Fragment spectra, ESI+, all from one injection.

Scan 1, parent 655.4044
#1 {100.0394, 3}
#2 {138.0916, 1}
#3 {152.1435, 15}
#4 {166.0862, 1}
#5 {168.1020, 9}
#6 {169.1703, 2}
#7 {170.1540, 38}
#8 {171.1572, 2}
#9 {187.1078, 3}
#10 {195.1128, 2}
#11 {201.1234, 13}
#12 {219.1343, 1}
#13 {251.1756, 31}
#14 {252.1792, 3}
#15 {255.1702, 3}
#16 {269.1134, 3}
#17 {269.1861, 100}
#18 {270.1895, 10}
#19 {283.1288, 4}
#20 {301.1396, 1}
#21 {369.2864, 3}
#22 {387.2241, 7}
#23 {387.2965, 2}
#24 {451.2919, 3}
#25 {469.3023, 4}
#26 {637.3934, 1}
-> Small ions: 170.1540 C10H20NO+, 152.1435 C10H18N+. Formula: undetermined. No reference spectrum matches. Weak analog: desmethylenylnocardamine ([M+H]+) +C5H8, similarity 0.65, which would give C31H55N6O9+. Retention 3.4 min.

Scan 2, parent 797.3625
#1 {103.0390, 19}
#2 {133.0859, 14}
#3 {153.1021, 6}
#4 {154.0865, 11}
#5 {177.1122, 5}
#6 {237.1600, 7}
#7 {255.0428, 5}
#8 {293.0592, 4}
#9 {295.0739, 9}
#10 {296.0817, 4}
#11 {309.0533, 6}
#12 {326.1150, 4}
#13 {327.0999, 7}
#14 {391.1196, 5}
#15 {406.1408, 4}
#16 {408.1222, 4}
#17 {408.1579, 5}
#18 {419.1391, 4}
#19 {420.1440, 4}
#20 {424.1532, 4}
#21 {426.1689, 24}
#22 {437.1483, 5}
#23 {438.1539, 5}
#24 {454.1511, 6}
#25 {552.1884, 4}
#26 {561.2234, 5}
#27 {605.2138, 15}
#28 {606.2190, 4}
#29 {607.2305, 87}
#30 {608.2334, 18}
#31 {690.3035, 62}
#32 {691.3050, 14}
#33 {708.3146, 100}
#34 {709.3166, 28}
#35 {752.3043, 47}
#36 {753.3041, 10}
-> Precursor loses C2H7N to 752.3043. Small ions: 154.0865 C8H12NO2+, 153.1021 C8H13N2O+, 133.0859 C6H13O3+, 103.0390 C4H7O3+. Formula: undetermined. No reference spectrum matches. Retention 3.4 min.

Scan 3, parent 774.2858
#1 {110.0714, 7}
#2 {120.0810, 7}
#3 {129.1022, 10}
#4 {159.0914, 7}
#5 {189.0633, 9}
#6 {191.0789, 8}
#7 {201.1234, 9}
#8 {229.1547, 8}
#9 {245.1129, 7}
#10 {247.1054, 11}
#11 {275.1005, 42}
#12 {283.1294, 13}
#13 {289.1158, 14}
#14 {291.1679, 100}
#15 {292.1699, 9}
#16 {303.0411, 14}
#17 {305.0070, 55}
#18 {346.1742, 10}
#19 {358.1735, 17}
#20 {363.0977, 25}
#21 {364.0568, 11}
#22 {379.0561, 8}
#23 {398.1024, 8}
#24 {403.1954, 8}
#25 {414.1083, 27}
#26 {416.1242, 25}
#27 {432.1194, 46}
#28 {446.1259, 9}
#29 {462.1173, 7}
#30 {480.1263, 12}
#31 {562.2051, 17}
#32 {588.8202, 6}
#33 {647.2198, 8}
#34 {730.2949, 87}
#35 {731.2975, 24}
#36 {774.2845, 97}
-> Precursor loses CO2 to 730.2949. Small ions: 159.0914 C10H11N2+, 129.1022 C6H13N2O+, 120.0810 C8H10N+, 110.0714 C5H8N3+. Formula: undetermined. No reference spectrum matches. Retention 3.5 min.

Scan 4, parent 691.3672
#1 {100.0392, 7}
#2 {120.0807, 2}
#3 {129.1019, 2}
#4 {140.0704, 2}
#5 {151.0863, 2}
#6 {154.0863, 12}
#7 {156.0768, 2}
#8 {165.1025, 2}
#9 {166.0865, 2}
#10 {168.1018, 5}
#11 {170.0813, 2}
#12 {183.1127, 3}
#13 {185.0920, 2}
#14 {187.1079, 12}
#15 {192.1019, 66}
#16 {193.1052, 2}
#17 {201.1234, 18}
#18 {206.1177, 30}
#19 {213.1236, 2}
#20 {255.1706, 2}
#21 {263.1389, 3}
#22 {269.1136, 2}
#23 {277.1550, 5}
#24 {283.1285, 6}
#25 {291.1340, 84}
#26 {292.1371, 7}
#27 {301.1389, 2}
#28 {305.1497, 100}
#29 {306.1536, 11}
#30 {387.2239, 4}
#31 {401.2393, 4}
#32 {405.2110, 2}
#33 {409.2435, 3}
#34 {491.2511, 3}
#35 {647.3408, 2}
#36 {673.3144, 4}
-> Ion formula probably C33H51N6O10+. Retention 3.3 min.
Peak formulas, by exact mass: 100.0392 C4H6NO2+ | 154.0863 C8H12NO2+ | 168.1018 C9H14NO2+ | 187.1079 C8H15N2O3+ | 192.1019 C11H14NO2+ | 201.1234 C9H17N2O3+ | 206.1177 C12H16NO2+ | 277.1550 C15H21N2O3+ | 283.1285 C13H19N2O5+ | 291.1340 C15H19N2O4+

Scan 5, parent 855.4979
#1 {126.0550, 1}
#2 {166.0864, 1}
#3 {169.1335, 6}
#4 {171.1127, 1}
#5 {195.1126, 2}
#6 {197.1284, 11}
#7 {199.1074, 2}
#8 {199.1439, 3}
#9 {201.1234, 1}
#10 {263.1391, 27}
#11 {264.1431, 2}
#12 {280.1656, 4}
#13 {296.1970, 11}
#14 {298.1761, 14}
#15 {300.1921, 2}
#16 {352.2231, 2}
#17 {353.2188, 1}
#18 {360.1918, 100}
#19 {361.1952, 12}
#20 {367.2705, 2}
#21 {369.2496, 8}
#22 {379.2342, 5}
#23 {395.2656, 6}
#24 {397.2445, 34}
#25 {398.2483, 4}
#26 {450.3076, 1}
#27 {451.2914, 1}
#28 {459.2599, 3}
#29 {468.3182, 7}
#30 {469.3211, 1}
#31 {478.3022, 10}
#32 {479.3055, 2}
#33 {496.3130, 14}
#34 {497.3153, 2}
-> Tentatively CC(C)C(NC(=O)C(NC(=O)C1CCCN1C(=O)C(N)C(C)O)C(C)C)C(=O)NC(C(=O)N1CCCC1C(=O)N1CCCC1C(=O)NC(Cc1ccccc1)C(=O)O)C(C)C or a related isomer (C43H66N8O10, [M+H]+). Retention 3.8 min.
Structure candidates for C43H66N8O10 [M+H]+, most likely first: CC(C)C(NC(=O)C(NC(=O)C1CCCN1C(=O)C(N)C(C)O)C(C)C)C(=O)NC(C(=O)N1CCCC1C(=O)N1CCCC1C(=O)NC(Cc1ccccc1)C(=O)O)C(C)C: 0.63 | none of these: 0.37
Peak formulas, by exact mass: 169.1335 C9H17N2O+ | 197.1284 C10H17N2O2+ | 263.1391 C14H19N2O3+ | 280.1656 C14H22N3O3+ | 296.1970 C15H26N3O3+ | 298.1761 C14H24N3O4+

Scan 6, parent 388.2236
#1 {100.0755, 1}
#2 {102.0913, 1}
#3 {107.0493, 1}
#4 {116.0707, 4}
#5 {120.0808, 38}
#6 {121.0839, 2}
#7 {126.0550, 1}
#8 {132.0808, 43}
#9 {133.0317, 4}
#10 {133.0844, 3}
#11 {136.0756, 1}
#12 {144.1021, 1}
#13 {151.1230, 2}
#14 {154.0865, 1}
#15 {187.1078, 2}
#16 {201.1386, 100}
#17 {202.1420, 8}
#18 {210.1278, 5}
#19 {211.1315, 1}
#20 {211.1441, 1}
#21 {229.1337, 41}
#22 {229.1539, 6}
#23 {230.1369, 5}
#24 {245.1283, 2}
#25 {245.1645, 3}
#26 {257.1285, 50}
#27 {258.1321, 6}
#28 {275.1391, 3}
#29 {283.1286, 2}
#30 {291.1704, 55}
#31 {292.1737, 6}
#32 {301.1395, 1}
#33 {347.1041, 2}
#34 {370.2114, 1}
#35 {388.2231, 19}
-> Likely formula C21H29N3O4 ([M+H]+, ion C21H30N3O4+). Retention 3.4 min.
Peak formulas, by exact mass: 116.0707 C5H10NO2+ | 120.0808 C8H10N+ | 132.0808 C9H10N+ | 201.1386 C13H17N2+ | 210.1278 C15H16N+ | 229.1337 C14H17N2O+ | 229.1539 C11H21N2O3+ | 257.1285 C15H17N2O2+ | 291.1704 C16H23N2O3+ (C5H7NO lost) | 388.2231 C21H30N3O4+ (precursor)

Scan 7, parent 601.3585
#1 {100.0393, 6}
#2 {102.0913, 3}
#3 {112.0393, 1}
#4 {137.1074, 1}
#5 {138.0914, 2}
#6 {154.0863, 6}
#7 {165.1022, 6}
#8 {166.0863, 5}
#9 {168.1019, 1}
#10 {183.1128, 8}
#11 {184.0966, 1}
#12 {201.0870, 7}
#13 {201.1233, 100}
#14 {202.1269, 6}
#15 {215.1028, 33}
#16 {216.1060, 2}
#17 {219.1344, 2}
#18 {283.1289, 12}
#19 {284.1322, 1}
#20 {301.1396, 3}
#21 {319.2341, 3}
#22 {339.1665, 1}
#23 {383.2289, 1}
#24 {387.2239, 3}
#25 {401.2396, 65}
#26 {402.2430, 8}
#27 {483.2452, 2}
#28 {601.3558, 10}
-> Likely deferrioxamine E, O=C1CCC(O)=NCCCCCN(O)C(=O)CCC(O)=NCCCCCN(O)C(=O)CCC(O)=NCCCCCN1O (C27H48N6O9, [M+H]+). Retention 3.5 min.
Structure candidates for C27H48N6O9 [M+H]+, most likely first: deferrioxamine E, O=C1CCC(O)=NCCCCCN(O)C(=O)CCC(O)=NCCCCCN(O)C(=O)CCC(O)=NCCCCCN1O: 0.75 | none of these: 0.25
Peak formulas, by exact mass: 100.0393 C4H6NO2+ | 154.0863 C8H12NO2+ | 165.1022 C9H13N2O+ | 166.0863 C9H12NO2+ | 183.1128 C9H15N2O2+ | 201.0870 C8H13N2O4+ | 201.1233 C9H17N2O3+ | 215.1028 C9H15N2O4+ | 283.1289 C13H19N2O5+ | 401.2396 C18H33N4O6+ | 601.3558 C27H49N6O9+ (precursor)

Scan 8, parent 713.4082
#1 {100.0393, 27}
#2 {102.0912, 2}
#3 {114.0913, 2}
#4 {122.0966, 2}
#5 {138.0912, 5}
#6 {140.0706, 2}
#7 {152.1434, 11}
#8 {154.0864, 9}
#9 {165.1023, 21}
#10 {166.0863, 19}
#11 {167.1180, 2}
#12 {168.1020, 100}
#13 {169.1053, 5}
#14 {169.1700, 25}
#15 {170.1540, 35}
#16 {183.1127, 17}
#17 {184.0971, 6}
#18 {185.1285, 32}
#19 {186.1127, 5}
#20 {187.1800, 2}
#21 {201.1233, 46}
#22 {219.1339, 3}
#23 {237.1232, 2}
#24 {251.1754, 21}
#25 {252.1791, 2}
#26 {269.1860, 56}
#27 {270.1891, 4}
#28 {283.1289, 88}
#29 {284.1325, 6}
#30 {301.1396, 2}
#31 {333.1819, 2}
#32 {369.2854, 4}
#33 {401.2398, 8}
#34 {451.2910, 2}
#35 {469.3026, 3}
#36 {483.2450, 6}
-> Candidate ion formulas, none certain: C33H57N6O11+ (score 0.52, explains 98%). The first would be C33H56N6O11 as [M+H]+. Under C33H57N6O11+: peaks explained: 483.2450 C22H35N4O8+, 401.2398 C18H33N4O6+, 369.2854 C19H37N4O3+, 283.1289 C13H19N2O5+, 269.1860 C14H25N2O3+, 251.1754 C14H23N2O2+, 201.1233 C9H17N2O3+, 186.1127 C9H16NO3+, 185.1285 C9H17N2O2+, 184.0971 C9H14NO3+, 183.1127 C9H15N2O2+, 170.1540 C10H20NO+, 169.1700 C10H21N2+, 168.1020 C9H14NO2+, 166.0863 C9H12NO2+, 165.1023 C9H13N2O+, 154.0864 C8H12NO2+, 152.1434 C10H18N+, 138.0912 C8H12NO+, 100.0393 C4H6NO2+. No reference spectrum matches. Retention 4.3 min.

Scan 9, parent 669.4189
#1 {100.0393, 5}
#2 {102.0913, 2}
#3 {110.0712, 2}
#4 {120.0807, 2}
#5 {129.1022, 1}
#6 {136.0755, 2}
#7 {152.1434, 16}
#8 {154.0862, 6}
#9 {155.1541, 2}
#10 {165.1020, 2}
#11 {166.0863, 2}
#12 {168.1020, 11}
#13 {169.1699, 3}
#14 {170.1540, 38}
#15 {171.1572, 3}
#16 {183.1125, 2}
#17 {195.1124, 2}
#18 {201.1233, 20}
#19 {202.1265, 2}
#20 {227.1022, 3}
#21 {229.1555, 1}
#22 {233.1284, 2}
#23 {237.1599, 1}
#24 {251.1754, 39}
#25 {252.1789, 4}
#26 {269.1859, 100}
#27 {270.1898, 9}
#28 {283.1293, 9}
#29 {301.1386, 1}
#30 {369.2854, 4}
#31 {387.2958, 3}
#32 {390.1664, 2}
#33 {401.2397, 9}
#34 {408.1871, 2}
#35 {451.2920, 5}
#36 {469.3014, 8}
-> Small ions: 170.1540 C10H20NO+, 154.0862 C8H12NO2+, 152.1434 C10H18N+. Formula: undetermined. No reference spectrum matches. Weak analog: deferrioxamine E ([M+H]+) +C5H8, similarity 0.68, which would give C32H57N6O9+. Retention 3.7 min.

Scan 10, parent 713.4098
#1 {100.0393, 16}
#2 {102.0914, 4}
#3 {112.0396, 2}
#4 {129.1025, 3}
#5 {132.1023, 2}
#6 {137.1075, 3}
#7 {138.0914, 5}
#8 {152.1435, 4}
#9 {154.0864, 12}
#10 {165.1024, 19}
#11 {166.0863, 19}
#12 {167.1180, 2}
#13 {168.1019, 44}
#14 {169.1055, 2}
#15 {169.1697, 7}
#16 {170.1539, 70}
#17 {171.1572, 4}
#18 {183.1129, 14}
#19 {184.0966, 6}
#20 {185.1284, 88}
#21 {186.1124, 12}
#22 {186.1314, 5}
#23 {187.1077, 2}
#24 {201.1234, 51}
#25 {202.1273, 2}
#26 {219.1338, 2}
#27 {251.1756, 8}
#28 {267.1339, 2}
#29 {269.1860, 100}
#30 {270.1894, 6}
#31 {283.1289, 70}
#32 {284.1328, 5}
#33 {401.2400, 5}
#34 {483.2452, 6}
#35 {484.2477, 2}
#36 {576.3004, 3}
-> Small ions: 170.1539 C10H20NO+, 169.1697 C10H21N2+, 165.1024 C9H13N2O+, 154.0864 C8H12NO2+, 100.0393 C4H6NO2+. Formula: undetermined. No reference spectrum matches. Retention 3.3 min.

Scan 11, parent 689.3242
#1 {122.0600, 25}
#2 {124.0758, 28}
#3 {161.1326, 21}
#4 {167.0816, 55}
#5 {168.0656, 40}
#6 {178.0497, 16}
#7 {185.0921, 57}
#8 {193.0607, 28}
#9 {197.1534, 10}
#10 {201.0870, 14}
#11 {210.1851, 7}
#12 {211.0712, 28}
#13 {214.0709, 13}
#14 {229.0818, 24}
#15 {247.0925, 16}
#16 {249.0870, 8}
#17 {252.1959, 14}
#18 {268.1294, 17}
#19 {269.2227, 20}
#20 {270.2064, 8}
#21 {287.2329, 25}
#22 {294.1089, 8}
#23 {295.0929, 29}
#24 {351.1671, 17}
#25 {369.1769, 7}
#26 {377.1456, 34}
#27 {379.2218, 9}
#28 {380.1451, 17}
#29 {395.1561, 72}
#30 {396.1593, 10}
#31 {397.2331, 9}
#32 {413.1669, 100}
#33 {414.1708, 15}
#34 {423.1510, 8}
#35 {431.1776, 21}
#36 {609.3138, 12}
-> Small ions: 168.0656 C8H10NO3+, 167.0816 C8H11N2O2+, 161.1326 C12H17+, 124.0758 C7H10NO+, 122.0600 C7H8NO+. Formula: undetermined. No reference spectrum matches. Retention 5.1 min.

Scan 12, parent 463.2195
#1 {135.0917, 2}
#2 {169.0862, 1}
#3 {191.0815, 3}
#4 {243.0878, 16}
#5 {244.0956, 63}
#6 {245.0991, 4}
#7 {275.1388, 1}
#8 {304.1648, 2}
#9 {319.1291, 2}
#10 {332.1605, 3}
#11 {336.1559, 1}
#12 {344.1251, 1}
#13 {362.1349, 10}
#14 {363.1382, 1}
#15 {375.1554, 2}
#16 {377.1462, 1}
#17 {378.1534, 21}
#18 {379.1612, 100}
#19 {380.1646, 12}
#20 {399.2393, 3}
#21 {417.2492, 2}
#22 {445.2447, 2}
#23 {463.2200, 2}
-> Formula: undetermined. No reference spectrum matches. Retention 3.5 min.

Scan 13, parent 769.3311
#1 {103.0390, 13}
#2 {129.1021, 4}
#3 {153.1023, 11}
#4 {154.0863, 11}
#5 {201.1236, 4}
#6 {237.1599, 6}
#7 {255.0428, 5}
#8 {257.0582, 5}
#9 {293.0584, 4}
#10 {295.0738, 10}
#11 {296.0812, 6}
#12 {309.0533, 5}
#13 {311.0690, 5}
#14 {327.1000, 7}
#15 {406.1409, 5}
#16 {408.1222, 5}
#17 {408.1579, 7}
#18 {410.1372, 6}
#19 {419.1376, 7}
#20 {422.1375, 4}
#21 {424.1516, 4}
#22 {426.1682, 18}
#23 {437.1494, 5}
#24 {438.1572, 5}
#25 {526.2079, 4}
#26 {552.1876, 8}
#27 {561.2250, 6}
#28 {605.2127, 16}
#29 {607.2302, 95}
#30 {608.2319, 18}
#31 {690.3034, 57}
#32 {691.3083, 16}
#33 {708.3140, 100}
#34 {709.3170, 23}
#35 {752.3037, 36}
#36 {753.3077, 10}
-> Precursor loses NH3 to 752.3037. Small ions: 154.0863 C8H12NO2+, 153.1023 C8H13N2O+, 103.0390 C4H7O3+. Formula: undetermined. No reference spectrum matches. Retention 3.4 min.

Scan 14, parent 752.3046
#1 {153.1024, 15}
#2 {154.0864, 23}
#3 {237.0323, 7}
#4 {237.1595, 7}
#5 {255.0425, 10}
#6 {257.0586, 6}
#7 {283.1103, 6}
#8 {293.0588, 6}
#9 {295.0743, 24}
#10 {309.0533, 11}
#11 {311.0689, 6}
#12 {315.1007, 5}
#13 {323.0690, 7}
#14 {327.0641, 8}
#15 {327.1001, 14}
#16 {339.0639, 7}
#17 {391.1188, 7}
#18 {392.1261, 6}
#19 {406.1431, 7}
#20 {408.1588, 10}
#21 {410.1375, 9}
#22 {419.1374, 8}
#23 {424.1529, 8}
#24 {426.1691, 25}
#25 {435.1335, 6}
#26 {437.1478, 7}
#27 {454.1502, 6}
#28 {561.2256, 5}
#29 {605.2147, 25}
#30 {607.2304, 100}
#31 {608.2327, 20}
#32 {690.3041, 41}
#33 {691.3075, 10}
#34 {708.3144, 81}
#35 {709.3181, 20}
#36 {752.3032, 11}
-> Precursor loses CO2 to 708.3144. Small ions: 154.0864 C8H12NO2+, 153.1024 C8H13N2O+. Formula: undetermined. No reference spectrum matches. Retention 3.4 min.

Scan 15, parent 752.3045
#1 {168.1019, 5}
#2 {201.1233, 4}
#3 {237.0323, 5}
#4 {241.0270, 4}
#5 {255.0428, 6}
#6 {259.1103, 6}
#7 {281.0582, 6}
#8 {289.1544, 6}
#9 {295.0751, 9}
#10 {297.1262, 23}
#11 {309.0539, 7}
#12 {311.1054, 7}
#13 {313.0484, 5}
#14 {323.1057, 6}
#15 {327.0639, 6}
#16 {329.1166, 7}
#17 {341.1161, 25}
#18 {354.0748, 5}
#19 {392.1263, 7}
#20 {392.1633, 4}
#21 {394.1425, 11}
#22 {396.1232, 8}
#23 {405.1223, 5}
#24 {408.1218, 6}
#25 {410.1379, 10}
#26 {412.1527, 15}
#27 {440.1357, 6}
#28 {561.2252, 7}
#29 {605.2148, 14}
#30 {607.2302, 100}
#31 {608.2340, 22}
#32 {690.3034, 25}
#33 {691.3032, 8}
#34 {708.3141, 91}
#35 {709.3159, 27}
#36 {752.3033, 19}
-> Precursor loses CO2 to 708.3141. Candidate ion formulas, none certain: C39H50N3O8S2+ (score 0.14, explains 94%). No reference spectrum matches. Retention 3.6 min.

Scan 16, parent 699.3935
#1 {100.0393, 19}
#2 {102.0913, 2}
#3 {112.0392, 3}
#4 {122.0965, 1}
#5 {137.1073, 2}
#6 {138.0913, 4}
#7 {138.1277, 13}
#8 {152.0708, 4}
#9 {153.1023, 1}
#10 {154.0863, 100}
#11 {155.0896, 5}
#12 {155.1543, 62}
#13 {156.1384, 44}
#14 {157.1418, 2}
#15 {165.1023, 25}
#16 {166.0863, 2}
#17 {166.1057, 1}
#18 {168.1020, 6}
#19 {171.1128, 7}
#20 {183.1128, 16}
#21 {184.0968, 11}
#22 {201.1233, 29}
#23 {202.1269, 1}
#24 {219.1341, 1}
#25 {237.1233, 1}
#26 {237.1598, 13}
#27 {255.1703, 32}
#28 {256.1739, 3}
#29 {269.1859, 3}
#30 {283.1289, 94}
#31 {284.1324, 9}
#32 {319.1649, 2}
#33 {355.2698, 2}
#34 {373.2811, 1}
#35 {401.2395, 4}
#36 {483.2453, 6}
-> Small ions: 171.1128 C8H15N2O2+, 165.1023 C9H13N2O+, 156.1384 C9H18NO+, 155.1543 C9H19N2+, 154.0863 C8H12NO2+, 138.1277 C9H16N+, 100.0393 C4H6NO2+. Formula: undetermined. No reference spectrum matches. Retention 4.0 min.

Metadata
Source: Streptomyces sp. CF124
MS platform: Q Exactive
Study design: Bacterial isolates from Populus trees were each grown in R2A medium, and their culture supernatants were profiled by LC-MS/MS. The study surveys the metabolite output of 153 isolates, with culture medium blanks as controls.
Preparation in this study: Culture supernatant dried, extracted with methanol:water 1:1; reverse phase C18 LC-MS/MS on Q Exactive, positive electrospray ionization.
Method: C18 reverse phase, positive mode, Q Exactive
Medium: R2A
Material: culture supernatant
Strain: Streptomyces sp. CF124
Extract: methanol-water (1:1)
Data set: Populus trees 153 microbial isolates
MassIVE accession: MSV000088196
